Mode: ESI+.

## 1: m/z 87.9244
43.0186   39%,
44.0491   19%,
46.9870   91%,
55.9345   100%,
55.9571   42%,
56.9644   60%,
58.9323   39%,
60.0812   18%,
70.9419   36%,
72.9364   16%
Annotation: Reads as inorganic or metal-containing ion. Confidence 0.80.

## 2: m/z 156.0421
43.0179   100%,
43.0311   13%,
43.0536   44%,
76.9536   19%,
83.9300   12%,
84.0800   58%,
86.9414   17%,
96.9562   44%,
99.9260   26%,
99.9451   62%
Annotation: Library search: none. No confident formula. Fragments with one fitting formula: 43.0536 C3H7+, 43.0179 C2H3O+.

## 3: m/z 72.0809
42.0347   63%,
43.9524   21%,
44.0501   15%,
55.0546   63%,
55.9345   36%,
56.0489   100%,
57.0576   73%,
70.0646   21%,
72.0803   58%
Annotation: C4H10N+; most likely C4H9N as [M+H]+. No structure assigned. Confidence 0.95.
Peaks: 72.0803 C4H10N+ precursor | 56.0489 C3H6N+ (loss of CH4) | 55.0546 C4H7+ (loss of NH3) | 44.0501 C2H6N+ (loss of C2H4) | 42.0347 C2H4N+ (loss of C2H6)

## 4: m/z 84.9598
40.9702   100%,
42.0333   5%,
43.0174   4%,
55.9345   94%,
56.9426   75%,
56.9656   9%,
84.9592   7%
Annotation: Reads as inorganic or metal-containing ion. Confidence 0.80.

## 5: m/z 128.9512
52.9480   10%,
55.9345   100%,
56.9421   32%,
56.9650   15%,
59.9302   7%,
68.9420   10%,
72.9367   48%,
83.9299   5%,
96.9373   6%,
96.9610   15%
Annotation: Reads as inorganic or metal-containing ion. Confidence 0.80.

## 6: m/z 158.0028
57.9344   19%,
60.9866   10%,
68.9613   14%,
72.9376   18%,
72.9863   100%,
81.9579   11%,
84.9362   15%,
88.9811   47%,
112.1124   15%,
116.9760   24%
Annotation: Reads as inorganic or metal-containing ion. Confidence 0.80.

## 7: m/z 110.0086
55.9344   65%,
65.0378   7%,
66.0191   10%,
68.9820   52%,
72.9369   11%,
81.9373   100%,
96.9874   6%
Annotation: Reads as inorganic or metal-containing ion. Confidence 0.80.

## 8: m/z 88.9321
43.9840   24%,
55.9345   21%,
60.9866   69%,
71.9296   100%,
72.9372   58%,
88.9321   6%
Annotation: Reads as inorganic or metal-containing ion. Confidence 0.80.

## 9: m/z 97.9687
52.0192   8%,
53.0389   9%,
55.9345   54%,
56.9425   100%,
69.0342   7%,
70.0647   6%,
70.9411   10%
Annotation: Reads as inorganic or metal-containing ion. Confidence 0.80.

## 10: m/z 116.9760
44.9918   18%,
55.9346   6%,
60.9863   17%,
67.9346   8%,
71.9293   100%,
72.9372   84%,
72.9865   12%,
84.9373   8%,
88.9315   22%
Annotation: Reads as inorganic or metal-containing ion. Confidence 0.80.

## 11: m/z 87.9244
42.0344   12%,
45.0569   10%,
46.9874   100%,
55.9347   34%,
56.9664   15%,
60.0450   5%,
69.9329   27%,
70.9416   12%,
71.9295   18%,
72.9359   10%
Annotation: Reads as inorganic or metal-containing ion. Confidence 0.80.

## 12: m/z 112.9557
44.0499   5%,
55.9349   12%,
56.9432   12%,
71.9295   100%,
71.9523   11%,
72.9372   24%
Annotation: Reads as inorganic or metal-containing ion. Confidence 0.80.

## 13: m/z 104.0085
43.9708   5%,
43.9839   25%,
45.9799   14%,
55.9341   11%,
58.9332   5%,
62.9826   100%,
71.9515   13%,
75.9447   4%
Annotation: Reads as inorganic or metal-containing ion. Confidence 0.80.

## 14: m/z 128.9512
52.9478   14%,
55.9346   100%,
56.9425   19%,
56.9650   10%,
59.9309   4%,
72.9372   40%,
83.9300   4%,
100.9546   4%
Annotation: Reads as inorganic or metal-containing ion. Confidence 0.80.

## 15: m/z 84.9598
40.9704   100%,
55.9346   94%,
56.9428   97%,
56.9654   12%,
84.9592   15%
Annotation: Reads as inorganic or metal-containing ion. Confidence 0.80.

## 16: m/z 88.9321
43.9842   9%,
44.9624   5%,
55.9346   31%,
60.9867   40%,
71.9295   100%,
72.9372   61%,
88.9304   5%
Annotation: Reads as inorganic or metal-containing ion. Confidence 0.80.

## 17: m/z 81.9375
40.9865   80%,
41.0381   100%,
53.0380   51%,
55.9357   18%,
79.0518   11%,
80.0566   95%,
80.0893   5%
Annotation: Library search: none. No confident formula.

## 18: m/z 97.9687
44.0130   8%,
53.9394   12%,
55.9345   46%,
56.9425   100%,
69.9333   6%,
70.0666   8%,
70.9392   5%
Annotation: Reads as inorganic or metal-containing ion. Confidence 0.80.

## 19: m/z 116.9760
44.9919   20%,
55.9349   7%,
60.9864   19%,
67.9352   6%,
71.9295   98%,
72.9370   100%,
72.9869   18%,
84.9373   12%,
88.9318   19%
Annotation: Reads as inorganic or metal-containing ion. Confidence 0.80.

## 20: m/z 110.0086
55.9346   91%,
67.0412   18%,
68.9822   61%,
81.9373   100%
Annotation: Reads as inorganic or metal-containing ion. Confidence 0.80.

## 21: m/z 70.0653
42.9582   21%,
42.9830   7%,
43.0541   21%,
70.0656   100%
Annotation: Ion formula probably C4H8N+.

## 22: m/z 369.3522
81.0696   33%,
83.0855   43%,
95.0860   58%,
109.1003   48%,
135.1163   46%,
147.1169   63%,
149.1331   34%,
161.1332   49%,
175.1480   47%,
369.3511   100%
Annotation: Tentatively 5-beta-cholestan-3-beta,6-beta-diol, CC(C)CCCC(C)C1CCC2C3CC(O)C4CC(O)CCC4(C)C3CCC12C or a related isomer (C27H48O2, [M+H-2H2O]+). Confidence 0.67.
Structure candidates, most likely first: Cholesterol, CC(C)CCCC(C)C1CCC2C3CC=C4CC(O)CCC4(C)C3CCC12C as [M+H-H2O]+ (30%) | 5-beta-cholestan-3-beta,6-beta-diol, CC(C)CCCC(C)C1CCC2C3CC(O)C4CC(O)CCC4(C)C3CCC12C as [M+H-2H2O]+ (5%) | not listed (65%)
Peaks: 369.3511 C27H45+ precursor | 175.1480 C13H19+ | 161.1332 C12H17+ | 149.1331 C11H17+ | 147.1169 C11H15+ | 135.1163 C10H15+ | 109.1003 C8H13+ | 95.0860 C7H11+ | 83.0855 C6H11+ | 81.0696 C6H9+

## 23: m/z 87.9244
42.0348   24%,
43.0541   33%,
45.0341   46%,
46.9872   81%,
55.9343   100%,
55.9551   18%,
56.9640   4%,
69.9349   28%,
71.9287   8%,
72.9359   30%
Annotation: Reads as inorganic or metal-containing ion. Confidence 0.80.

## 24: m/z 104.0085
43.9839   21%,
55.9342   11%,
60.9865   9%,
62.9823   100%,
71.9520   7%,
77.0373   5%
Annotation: Reads as inorganic or metal-containing ion. Confidence 0.80.

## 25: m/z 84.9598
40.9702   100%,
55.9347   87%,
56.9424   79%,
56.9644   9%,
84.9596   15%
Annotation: Reads as inorganic or metal-containing ion. Confidence 0.80.

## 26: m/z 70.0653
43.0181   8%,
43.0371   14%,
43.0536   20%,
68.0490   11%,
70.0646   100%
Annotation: Ion formula C4H8N+; adduct and structure open.

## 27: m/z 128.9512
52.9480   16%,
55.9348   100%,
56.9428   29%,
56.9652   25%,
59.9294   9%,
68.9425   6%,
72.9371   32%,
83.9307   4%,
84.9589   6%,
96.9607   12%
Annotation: Reads as inorganic or metal-containing ion. Confidence 0.80.

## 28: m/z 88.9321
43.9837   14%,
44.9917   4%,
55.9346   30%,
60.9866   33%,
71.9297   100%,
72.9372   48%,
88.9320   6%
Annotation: Reads as inorganic or metal-containing ion. Confidence 0.80.

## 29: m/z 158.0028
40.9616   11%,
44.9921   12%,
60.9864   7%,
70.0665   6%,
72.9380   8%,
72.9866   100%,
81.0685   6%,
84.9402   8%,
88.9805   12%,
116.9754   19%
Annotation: Reads as inorganic or metal-containing ion. Confidence 0.80.

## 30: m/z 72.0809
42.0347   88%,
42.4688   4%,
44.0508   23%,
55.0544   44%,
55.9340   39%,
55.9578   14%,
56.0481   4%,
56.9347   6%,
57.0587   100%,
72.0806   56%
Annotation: Ion formula probably C4H10N+. This spectrum alone may not be enough to confirm it.

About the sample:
Sample origin: Homo sapiens
Acquired on: 6545 Q-TOF LC/MS
Dose: 40 uL injection
Project: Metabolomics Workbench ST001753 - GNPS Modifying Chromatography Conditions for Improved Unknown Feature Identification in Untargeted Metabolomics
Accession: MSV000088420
